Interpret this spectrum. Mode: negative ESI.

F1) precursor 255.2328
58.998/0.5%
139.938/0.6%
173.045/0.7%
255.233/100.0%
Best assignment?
Best ion formula, uncertain: C16H31O2-. A better scan would help confirm this. RT = 20.7 min Energy setting: 30.

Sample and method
Source: Caenorhabditis elegans
Acquired on: Thermo Orbitrap ID-X Tribrid
Material: whole worms (day 1 adults)
Genotype: wild type
Method: negative mode lipidomics, C18
Medium: NGM plates with OP50, 51 mM NaCl
Time: day 1 adult
Sample metadata: sample source: C.Elegans tissue
Data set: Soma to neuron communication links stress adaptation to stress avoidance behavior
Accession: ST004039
